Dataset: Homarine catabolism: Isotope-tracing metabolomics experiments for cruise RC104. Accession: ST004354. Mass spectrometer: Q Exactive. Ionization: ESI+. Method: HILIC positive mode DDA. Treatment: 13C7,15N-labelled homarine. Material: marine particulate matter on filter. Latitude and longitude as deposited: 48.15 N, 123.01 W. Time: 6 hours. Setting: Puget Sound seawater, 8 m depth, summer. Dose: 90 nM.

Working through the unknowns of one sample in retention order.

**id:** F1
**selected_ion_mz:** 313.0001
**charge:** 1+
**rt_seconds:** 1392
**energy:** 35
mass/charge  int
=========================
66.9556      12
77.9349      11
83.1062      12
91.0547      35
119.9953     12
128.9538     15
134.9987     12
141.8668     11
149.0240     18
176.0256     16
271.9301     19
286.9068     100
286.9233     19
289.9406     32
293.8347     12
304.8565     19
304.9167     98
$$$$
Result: Reads as inorganic or metal-containing ion. A better scan would help confirm this. Estimated probability 0.78.

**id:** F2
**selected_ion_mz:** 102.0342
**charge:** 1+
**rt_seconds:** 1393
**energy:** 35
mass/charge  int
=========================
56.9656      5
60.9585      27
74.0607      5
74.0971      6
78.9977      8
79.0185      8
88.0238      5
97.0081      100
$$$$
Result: No confident formula. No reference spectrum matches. The spectrum may be mixed.

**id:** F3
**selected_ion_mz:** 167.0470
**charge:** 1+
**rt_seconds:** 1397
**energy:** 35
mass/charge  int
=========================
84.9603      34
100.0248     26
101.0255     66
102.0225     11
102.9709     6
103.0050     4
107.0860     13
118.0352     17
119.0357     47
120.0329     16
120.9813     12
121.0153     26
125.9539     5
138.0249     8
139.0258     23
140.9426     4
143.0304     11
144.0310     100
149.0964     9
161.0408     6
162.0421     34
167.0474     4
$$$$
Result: No confident formula. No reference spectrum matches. The spectrum may be mixed.

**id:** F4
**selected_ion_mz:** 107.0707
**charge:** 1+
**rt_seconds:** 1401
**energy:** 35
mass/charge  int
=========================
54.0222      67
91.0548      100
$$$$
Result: Tentative composition C4H11O3+. A better scan would help confirm this.

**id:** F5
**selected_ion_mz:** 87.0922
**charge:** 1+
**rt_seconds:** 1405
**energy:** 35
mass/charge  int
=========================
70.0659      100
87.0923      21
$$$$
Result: Mass differences fit NH3 to 70.0659. C4H11N2+; most likely C4H10N2 as [M+H]+. No structure assigned. Estimated probability 0.85.
Chance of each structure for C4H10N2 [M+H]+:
  2-methylprop-1-ene-1,1-diamine, CC(C)=C(N)N (0.11)
  1-imino-2-methylpropan-2-amine, CC(C)(N)C=N (0.04)
  but-3-ene-1,1-diamine, C=CCC(N)N (0.04)
  2-(methylideneamino)propan-2-amine, C=NC(C)(C)N (0.04)
  pyrrolidin-3-amine, NC1CCNC1 (0.03)
  something else (0.74)

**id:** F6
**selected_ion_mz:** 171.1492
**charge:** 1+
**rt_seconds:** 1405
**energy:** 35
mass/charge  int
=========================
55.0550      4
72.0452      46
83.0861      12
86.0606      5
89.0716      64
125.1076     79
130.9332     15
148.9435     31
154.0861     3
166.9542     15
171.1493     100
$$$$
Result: Mass differences fit C2H6O to 125.1076. Fragment formulas: 125.1076 C7H13N2+, 89.0716 C3H9N2O+, 83.0861 C6H11+, 72.0452 C3H6NO+. C9H19N2O+; most likely C9H18N2O as [M+H]+. No structure assigned. Estimated probability 0.81.

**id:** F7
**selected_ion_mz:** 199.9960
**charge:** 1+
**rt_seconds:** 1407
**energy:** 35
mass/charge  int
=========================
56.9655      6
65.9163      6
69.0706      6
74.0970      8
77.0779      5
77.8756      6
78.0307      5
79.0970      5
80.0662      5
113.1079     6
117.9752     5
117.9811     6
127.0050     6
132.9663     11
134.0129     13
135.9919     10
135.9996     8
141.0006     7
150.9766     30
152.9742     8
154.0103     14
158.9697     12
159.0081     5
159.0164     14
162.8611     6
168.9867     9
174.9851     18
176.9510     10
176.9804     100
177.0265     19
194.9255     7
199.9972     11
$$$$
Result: Reads as inorganic or metal-containing ion. Estimated probability 0.80.

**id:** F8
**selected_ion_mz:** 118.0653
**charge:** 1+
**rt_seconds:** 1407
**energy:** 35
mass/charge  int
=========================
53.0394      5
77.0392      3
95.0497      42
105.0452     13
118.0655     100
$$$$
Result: Peaks explained: 77.0392 C6H5+, 53.0394 C4H5+. Tentative composition C8H8N+.

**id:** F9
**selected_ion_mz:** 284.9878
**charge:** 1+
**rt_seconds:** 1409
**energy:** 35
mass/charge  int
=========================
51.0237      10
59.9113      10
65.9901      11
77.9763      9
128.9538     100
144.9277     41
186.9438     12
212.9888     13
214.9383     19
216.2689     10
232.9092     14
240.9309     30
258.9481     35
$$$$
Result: Reads as inorganic or metal-containing ion. Estimated probability 0.80.

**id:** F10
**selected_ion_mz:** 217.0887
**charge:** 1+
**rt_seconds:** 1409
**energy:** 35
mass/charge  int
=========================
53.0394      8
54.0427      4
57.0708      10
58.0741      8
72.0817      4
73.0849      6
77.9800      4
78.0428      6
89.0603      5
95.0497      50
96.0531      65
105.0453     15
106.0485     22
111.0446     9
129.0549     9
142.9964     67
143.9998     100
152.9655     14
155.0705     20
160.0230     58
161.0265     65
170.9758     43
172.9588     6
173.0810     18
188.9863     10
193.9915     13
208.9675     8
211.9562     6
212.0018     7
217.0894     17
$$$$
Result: Mass differences fit C4H8 to 161.0265. Fragments with one fitting formula: 155.0705 C8H11O3+, 129.0549 C6H9O3+, 111.0446 C6H7O2+, 95.0497 C6H7O+, 89.0603 C4H9O2+. No confident formula. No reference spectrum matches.

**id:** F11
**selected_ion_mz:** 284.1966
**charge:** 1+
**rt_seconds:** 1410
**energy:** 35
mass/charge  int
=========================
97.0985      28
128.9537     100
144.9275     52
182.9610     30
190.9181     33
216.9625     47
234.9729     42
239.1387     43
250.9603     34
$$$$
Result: Reads as inorganic or metal-containing ion. A better scan would help confirm this. Estimated probability 0.78.

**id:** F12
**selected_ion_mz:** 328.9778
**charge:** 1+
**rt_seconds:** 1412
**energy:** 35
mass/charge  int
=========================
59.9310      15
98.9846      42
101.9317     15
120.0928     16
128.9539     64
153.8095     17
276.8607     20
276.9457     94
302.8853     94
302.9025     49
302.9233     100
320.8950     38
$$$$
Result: Reads as inorganic or metal-containing ion. Estimated probability 0.80.

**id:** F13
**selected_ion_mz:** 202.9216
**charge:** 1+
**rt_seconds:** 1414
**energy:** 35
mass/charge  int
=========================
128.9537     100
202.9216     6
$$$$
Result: Reads as inorganic or metal-containing ion. Estimated probability 0.80.

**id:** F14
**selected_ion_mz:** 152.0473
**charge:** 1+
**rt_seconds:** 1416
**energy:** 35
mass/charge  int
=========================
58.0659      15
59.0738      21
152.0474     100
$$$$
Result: C6H11KNO+; most likely C6H11NO as [M+K]+. No structure assigned. This ion alone may not settle the call. Estimated probability 0.74.

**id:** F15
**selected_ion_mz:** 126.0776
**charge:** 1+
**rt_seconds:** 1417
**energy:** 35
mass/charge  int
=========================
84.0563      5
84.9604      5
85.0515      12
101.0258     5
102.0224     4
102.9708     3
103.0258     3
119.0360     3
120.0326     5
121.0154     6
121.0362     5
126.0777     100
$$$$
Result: Composition C4H8N5+; not identified further. The spectrum may be mixed.
